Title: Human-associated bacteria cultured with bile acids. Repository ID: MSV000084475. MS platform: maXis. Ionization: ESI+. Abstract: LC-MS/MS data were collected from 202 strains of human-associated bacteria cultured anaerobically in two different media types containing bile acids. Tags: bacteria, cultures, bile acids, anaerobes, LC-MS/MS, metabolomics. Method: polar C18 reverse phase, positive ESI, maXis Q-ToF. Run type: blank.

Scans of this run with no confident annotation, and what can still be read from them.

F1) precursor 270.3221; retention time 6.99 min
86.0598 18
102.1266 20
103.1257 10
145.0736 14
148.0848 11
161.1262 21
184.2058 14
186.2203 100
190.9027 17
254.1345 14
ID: No confident formula. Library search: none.

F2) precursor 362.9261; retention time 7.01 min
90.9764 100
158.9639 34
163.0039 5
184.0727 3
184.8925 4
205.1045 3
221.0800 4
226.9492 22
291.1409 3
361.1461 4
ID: Likely inorganic or metal-containing ion. Estimated probability 0.80.

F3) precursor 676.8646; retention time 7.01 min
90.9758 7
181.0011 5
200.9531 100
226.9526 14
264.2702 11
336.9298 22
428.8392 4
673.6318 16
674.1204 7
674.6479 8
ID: Likely inorganic or metal-containing ion. This scan alone may not settle the call. Estimated probability 0.78.

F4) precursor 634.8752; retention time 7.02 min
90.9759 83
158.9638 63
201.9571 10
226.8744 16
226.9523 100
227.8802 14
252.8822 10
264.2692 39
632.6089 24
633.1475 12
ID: Likely inorganic or metal-containing ion. Estimated probability 0.65.
